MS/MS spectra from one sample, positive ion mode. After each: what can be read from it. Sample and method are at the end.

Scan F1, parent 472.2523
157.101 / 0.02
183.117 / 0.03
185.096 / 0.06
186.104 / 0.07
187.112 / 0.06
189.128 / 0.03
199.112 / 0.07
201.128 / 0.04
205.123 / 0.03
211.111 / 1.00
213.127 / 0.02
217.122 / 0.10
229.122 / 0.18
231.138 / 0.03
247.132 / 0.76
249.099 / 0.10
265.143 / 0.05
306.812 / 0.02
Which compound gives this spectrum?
Tentative composition C23H38NO9+. Estimated probability 0.59. RT = 3.2 min.
Peaks: 185.096 C13H13O+; 187.112 C13H15O+; 199.112 C14H15O+; 201.128 C14H17O+; 211.111 C15H15O+; 217.122 C14H17O2+; 229.122 C15H17O2+; 247.132 C15H19O3+; 249.099 C13H15NO4+•; 265.143 C15H21O4+

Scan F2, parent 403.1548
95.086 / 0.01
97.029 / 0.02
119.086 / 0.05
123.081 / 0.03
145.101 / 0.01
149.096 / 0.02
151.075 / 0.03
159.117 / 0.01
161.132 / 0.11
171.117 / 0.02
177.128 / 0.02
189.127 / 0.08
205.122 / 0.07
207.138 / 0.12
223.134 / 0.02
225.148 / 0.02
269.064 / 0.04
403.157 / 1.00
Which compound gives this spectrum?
By mass alone: 171.117 C13H15+, 161.132 C12H17+, 159.117 C12H15+, 151.075 C9H11O2+, 149.096 C10H13O+, 145.101 C11H13+, 123.081 C8H11O+, 119.086 C9H11+, 97.029 C5H5O2+, 95.086 C7H11+. RT = 3.2 min

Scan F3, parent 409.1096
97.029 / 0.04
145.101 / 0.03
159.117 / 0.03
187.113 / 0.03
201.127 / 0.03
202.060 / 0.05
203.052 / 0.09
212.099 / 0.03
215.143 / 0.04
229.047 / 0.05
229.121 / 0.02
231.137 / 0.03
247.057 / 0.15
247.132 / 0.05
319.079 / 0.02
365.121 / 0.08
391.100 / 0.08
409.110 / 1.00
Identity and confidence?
Tentative composition C17H22NaO10+. Estimated probability 0.80. RT = 3.4 min.
Peaks: 97.029 C5H5O2+; 145.101 C11H13+; 159.117 C12H15+; 187.113 C13H15O+; 201.127 C14H17O+; 202.060 C10H11NaO3+•; 203.052 C6H12NaO6+; 229.047 C11H10NaO4+ (loss of C6H12O6); 247.057 C11H12NaO5+ (loss of C6H10O5); 319.079 C14H16NaO7+ (loss of C3H6O3); 365.121 C16H22NaO8+ (loss of CO2); 391.100 C17H20NaO9+ (loss of H2O); 409.110 C17H22NaO10+ precursor

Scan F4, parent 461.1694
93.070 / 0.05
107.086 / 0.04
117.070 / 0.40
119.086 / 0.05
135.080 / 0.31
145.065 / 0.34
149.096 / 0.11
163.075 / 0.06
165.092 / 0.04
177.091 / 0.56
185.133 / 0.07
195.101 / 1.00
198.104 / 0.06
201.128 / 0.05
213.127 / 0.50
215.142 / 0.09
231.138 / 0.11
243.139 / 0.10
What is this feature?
Tentative composition C18H29N4O8S+. This spectrum alone may not be enough to confirm it. Estimated probability 0.55. RT = 3.4 min.
Peaks: 93.070 C7H9+; 107.086 C8H11+; 117.070 C9H9+; 119.086 C9H11+; 135.080 C9H11O+; 145.065 C10H9O+; 149.096 C10H13O+; 163.075 C10H11O2+; 165.092 C10H13O2+; 177.091 C11H13O2+; 185.133 C14H17+; 195.101 C11H15O3+; 201.128 C14H17O+; 213.127 C15H17O+; 215.142 C15H19O+; 231.138 C15H19O2+; 243.139 C16H19O2+

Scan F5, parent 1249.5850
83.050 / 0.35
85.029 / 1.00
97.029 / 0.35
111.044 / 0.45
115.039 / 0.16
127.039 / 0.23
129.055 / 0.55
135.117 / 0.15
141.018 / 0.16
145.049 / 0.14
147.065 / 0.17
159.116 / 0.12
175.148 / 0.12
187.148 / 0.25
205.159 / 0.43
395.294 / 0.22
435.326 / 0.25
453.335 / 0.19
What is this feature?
Tentative composition C59H93O28+. Estimated probability 0.89. RT = 3.6 min.
Peaks: 83.050 C5H7O+; 85.029 C4H5O2+; 97.029 C5H5O2+; 111.044 C6H7O2+; 115.039 C5H7O3+; 127.039 C6H7O3+; 129.055 C6H9O3+; 135.117 C10H15+; 141.018 C6H5O4+; 145.049 C6H9O4+; 147.065 C6H11O4+; 159.116 C12H15+; 175.148 C13H19+; 187.148 C14H19+; 205.159 C14H21O+; 395.294 C27H39O2+; 435.326 C30H43O2+

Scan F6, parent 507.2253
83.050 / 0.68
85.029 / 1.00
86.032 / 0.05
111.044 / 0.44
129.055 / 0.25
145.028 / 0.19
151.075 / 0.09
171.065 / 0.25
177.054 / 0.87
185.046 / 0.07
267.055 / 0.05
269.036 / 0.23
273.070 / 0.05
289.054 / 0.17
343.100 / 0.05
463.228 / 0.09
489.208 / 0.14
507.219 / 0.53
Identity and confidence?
By mass alone: 129.055 C6H9O3+, 111.044 C6H7O2+, 85.029 C4H5O2+, 83.050 C5H7O+. RT = 4.4 min

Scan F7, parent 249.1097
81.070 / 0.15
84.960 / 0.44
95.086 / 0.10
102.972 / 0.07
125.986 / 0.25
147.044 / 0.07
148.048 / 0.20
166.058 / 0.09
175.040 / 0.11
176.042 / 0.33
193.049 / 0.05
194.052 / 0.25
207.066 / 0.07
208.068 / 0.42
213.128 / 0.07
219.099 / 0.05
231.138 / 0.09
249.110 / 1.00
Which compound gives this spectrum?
Tentative composition C12H18NaO4+. This ion alone may not settle the call. Much of the strong signal is not assigned to this ion. RT = 4.9 min

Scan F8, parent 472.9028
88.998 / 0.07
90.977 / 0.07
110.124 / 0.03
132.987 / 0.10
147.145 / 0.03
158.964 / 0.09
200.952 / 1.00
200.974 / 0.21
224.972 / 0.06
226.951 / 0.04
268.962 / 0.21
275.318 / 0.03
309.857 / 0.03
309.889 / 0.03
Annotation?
Reads as inorganic or metal-containing ion. Estimated probability 0.80. RT = 10.5 min

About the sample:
Source: Stachytarpheta cayennensis
Mass spectrometer: Q Exactive
Preparation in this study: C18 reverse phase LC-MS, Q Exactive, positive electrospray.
Sample metadata: extract: methanol-water (4:1); material: plant; latitude and longitude as deposited: 21.62 N, 158.01 W; method: C18 reverse phase, positive mode, Q Exactive
Dataset: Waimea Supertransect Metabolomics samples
